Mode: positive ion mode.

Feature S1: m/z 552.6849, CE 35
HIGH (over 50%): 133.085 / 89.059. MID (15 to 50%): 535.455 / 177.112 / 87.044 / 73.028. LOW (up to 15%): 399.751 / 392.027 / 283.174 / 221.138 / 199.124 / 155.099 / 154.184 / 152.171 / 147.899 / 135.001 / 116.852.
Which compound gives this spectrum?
Formula: undetermined. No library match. The spectrum may be mixed. Elutes at 5.8 min.

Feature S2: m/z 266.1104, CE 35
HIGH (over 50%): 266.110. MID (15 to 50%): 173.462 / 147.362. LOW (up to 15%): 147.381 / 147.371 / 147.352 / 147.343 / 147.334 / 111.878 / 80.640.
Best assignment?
Tentative composition C10H17N3NaO4+. Another ion of the same compound would help confirm this. Elutes at 5.8 min.

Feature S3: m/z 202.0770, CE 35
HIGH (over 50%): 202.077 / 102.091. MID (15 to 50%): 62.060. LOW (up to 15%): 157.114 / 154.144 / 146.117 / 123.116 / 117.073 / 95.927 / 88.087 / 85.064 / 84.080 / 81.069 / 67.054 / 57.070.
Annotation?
Formula: undetermined. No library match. The spectrum may be mixed. Elutes at 5.8 min.

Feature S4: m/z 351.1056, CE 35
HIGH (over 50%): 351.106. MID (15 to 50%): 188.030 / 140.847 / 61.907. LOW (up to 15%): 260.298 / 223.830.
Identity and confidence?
Tentative composition C13H20KN4O5+. Another ion of the same compound would help confirm this. Elutes at 5.9 min.

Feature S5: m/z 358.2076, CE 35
HIGH (over 50%): 115.086 [C5H11N2O+] / 70.065 [C4H8N+]. MID (15 to 50%): 313.150 [C13H21N4O5+]. LOW (up to 15%): 297.297 / 296.123 / 268.129 [C12H18N3O4+] / 199.070 [C8H11N2O4+] / 127.086 [C6H11N2O+] / 127.061 / 104.012 / 98.060 [C5H8NO+] / 70.957.
What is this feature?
Tentative composition C15H28N5O5+. A better scan would help confirm this. Confidence 0.83. Elutes at 5.9 min.

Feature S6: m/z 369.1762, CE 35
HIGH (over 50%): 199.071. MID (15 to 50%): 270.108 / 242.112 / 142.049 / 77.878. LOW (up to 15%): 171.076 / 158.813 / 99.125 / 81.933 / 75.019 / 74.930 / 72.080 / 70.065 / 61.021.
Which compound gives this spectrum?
Formula: undetermined. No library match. Elutes at 5.9 min.

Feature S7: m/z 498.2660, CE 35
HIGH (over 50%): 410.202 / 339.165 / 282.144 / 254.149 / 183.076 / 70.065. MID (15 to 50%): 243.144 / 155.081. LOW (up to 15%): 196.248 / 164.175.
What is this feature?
Formula: undetermined. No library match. Elutes at 5.9 min.

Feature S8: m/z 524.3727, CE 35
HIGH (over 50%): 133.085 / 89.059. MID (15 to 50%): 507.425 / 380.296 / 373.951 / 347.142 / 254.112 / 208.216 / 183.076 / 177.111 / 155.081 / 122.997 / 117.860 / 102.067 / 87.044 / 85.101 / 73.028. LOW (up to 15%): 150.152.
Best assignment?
Formula: undetermined. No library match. The spectrum may be mixed. Elutes at 5.9 min.

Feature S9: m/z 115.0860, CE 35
HIGH (over 50%): 70.065 [C4H8N+]. MID (15 to 50%): 115.086 [C5H11N2O+ (precursor)] / 97.076 [C5H9N2+] / 77.043 / 54.997.
Identity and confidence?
Ion formula C5H11N2O+; adduct and structure open. Likely class: Carboxylic acids and derivatives. Confidence 1.00. Elutes at 5.9 min.
Possible structures (probability): Ornithine, NCCCC(N)C(=O)O as [M+H-H2O]+ (0.30) | prolinamide, NC(=O)C1CCCN1 as [M+H]+ (0.09) | 3-aminopiperidin-2-one, NC1CCCNC1=O as [M+H]+ (0.05) | something else (0.56)

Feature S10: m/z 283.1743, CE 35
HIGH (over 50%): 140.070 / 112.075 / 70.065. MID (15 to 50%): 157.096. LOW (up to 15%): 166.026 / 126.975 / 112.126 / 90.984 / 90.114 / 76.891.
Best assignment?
Formula: undetermined. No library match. Elutes at 6.0 min.

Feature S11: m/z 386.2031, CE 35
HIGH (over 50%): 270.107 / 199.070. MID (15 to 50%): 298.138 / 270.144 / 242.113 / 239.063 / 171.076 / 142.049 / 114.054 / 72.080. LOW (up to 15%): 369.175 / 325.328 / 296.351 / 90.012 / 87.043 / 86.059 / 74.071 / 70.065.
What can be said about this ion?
Formula: undetermined. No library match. Elutes at 6.0 min.

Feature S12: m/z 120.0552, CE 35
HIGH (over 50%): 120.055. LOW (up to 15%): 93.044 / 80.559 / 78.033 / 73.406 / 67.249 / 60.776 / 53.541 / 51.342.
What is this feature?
C6H6N3+; most likely C6H5N3 as [M+H]+. No structure assigned. Elutes at 6.0 min.

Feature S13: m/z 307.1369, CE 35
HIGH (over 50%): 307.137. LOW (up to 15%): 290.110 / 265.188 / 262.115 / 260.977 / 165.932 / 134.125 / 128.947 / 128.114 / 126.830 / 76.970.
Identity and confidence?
Ion formula C12H20N4NaO4+; adduct and structure open. Another ion of the same compound would help confirm this. Elutes at 6.0 min.

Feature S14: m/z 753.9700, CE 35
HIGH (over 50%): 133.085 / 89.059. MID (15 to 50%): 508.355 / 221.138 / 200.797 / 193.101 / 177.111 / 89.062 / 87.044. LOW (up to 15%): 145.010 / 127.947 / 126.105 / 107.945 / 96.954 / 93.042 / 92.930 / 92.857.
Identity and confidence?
Formula: undetermined. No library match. The spectrum may be mixed. Elutes at 6.0 min.

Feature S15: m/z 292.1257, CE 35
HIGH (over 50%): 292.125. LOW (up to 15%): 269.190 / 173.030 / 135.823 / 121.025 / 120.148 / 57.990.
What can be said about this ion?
Ion formula C12H19N3NaO4+; adduct and structure open. Another ion of the same compound would help confirm this. Elutes at 6.0 min.

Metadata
Source: Homo sapiens
MS platform: Obitrap ID-X Tribrid
Clinical group: deceased body donor
Material: tibial bone
Method: HILIC, positive ESI, metabolomics
Time: 2-10 days (fresh, pre-placement)
Decomposition stage: Fresh
Dataset: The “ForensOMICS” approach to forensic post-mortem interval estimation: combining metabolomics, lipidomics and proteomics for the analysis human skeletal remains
